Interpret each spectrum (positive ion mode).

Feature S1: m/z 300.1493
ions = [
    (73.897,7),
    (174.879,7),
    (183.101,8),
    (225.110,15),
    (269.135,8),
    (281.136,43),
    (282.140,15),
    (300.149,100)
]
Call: C13H24NaO6+; most likely C13H24O6 as [M+Na]+. No structure assigned. What was isolated is the M+1 isotope of that ion. Estimated probability 0.82. Elutes at 2.0 min.

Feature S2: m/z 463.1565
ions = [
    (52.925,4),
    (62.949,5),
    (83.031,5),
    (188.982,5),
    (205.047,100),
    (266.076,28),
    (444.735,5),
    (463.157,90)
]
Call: Tentative composition C21H28NaO10+. Estimated probability 0.79. Elutes at 1.7 min.
Peak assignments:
  463.157 = C21H28NaO10+ precursor
  266.076 = C11H15NaO6+•
  205.047 = C9H10NaO4+

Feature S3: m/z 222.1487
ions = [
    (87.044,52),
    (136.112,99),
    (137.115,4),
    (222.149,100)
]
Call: Tentative composition C13H20NO2+. Estimated probability 0.89. Elutes at 2.0 min.
Peak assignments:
  222.149 = C13H20NO2+ precursor
  136.112 = C9H14N+ (C4H6O2 lost)
  87.044 = C4H7O2+ (C9H13N lost)

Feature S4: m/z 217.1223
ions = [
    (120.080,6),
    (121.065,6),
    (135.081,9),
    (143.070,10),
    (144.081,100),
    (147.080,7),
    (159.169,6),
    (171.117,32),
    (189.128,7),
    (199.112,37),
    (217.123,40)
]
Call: Ion formula C14H17O2+; adduct and structure open. Elutes at 1.8 min.

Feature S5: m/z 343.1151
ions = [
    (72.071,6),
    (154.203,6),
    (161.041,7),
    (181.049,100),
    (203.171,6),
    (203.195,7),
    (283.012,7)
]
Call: Tentative composition C17H20NaO6+. Estimated probability 0.67. Elutes at 1.9 min.
Possible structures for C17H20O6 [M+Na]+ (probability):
  COC(=O)C1C(=O)CC(C)(O)C(C(=O)OC)C1c1ccccc1 0.12
  not listed 0.88
Peak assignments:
  181.049 = C9H9O4+ (C8H11NaO2 lost)
  161.041 = C4H10NaO5+ (C13H10O lost)

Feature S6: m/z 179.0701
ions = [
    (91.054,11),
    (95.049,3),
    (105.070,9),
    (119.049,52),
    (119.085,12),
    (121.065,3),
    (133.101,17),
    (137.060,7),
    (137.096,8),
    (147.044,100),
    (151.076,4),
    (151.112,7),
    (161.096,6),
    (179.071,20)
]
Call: Tentatively Methyl 4-hydroxycinnamate, COC(=O)C=Cc1ccc(O)cc1 or a related isomer (C10H10O3, [M+H]+). Estimated probability 0.53. Elutes at 1.9 min.
Possible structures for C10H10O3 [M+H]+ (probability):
  Methyl 4-hydroxycinnamate, COC(=O)C=Cc1ccc(O)cc1 0.39
  Coniferyl aldehyde, COc1cc(C=CC=O)ccc1O 0.07
  not listed 0.54
Peak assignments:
  179.071 = C10H11O3+ precursor
  147.044 = C9H7O2+ (CH4O lost)
  137.060 = C8H9O2+ (C2H2O lost)
  119.049 = C8H7O+ (C2H4O2 lost)
  105.070 = C8H9+ (C2H2O3 lost)
  91.054 = C7H7+ (C3H4O3 lost)

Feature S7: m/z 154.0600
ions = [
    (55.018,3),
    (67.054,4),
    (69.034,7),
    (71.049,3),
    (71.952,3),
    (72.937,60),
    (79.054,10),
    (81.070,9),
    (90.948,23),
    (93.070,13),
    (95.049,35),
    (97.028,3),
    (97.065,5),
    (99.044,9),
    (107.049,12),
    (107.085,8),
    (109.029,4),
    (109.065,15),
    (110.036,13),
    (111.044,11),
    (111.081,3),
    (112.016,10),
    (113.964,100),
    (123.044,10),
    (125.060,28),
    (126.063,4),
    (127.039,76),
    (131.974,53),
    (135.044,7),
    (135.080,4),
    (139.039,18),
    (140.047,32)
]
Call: Fragments with one fitting formula: 111.044 C6H7O2+, 99.044 C5H7O2+, 69.034 C4H5O+. Elutes at 1.9 min.

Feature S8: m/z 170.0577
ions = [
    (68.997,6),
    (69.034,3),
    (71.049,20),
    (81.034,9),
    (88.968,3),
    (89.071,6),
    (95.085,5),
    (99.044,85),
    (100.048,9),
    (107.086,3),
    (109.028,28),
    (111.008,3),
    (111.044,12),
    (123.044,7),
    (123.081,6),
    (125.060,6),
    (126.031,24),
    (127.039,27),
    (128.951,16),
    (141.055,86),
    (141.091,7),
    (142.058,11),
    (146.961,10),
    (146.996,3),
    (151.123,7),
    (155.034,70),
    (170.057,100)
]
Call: Fragments with one fitting formula: 155.034 C7H7O4+, 141.055 C7H9O3+, 127.039 C6H7O3+, 125.060 C7H9O2+, 123.044 C7H7O2+, 111.044 C6H7O2+, 109.028 C6H5O2+, 99.044 C5H7O2+, 89.071 C3H9N2O+, 81.034 C5H5O+, 71.049 C4H7O+. Elutes at 2.0 min.

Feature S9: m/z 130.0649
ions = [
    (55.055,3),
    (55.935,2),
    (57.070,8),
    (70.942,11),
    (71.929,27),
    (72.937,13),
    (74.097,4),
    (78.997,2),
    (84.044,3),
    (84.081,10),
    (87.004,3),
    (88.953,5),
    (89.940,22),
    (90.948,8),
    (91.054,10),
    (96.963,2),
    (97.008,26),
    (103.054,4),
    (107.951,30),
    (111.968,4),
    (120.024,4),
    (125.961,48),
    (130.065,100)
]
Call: Tentative composition C9H8N+. Much of the strong signal is not assigned to this ion. Elutes at 1.9 min.

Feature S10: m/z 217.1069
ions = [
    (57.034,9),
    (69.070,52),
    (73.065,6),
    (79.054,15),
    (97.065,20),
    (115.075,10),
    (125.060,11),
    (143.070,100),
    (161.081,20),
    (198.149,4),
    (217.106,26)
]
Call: Tentative composition C10H17O5+. Estimated probability 0.59. Elutes at 2.1 min.
Peak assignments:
  217.106 = C10H17O5+ precursor
  161.081 = C7H13O4+ (C3H4O lost)
  143.070 = C7H11O3+ (C3H6O2 lost)
  125.060 = C7H9O2+ (C3H8O3 lost)
  115.075 = C6H11O2+ (C4H6O3 lost)
  97.065 = C6H9O+ (C4H8O4 lost)
  79.054 = C6H7+ (C4H10O5 lost)
  73.065 = C4H9O+ (C6H8O4 lost)
  69.070 = C5H9+ (C5H8O5 lost)
  57.034 = C3H5O+ (C7H12O4 lost)

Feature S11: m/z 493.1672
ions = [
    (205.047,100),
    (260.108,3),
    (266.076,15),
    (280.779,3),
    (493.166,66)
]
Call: C22H30NaO11+; most likely C22H30O11 as [M+Na]+. No structure assigned. This scan alone may not settle the call. Estimated probability 0.90. Elutes at 1.9 min.
Possible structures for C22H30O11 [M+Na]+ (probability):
  COc1cc(C(O)C(CO)Oc2c(OC)cc(C(O)C(O)CO)cc2OC)cc(OC)c1O (in silico) 0.16
  not listed 0.84
Peak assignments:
  493.166 = C22H30NaO11+ precursor
  266.076 = C11H15NaO6+•
  205.047 = C9H10NaO4+

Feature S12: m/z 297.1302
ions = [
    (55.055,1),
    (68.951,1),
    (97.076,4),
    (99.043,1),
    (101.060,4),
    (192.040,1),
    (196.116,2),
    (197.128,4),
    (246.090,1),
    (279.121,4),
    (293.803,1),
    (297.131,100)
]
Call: Neutral losses: H2O to 279.121. Candidate ion formulas, none certain: C11H17N6O4+ (score 0.89, explains 68%). Top candidate: [M+H]+ of C11H16N6O4. Assuming C11H17N6O4+: fragment formulas: 279.121 C11H15N6O3+, 192.040 C8H6N3O3+, 101.060 C5H9O2+, 99.043 C5H7O2+, 97.076 C5H9N2+, 55.055 C4H7+. Elutes at 2.0 min.

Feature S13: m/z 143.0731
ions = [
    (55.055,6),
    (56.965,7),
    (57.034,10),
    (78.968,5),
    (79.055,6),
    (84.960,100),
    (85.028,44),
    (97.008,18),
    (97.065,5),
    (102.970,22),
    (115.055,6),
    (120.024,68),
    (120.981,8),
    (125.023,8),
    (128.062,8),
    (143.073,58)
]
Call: Fragments with one fitting formula: 115.055 C9H7+. Elutes at 1.9 min.

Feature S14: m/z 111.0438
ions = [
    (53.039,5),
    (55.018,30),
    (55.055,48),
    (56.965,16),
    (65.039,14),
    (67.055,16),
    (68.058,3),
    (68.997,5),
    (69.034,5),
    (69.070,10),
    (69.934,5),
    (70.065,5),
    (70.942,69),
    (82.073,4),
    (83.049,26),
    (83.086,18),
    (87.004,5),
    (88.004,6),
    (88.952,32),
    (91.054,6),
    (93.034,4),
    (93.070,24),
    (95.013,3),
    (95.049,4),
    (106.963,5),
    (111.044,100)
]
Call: Tentative composition C6H7O2+. May be an in-source fragment. Elutes at 2.0 min.

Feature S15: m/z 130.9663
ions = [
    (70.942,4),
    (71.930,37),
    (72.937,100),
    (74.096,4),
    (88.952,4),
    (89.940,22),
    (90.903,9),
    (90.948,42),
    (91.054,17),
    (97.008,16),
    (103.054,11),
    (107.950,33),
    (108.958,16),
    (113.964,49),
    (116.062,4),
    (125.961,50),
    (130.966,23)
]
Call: Likely inorganic or metal-containing ion. Estimated probability 0.80. Elutes at 2.0 min.

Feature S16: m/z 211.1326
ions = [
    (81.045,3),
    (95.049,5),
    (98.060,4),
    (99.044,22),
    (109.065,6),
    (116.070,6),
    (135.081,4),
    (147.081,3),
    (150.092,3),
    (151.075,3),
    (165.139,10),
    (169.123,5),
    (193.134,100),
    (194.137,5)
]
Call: Tentative composition C12H19O3+. Much of the strong signal is not assigned to this ion. Elutes at 2.1 min.

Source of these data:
Source: Homo sapiens
Mass spectrometer: Q Exactive
Preparation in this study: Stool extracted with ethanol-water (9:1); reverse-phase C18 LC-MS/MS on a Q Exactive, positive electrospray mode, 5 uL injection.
Study design: Human stool metabolomics from healthy adults sampled at baseline and during sleep restriction or sleep loss. Samples were collected at two visits, with repeated injections of each sample. Blanks, wash runs and a standard mix serve as controls.
Time: visit 1
Treatment: sleep restriction/sleep loss
Material: stool
Extract: ethanol-water (9:1)
Method: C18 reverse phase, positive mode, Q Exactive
Study: ONR Primary - Stool
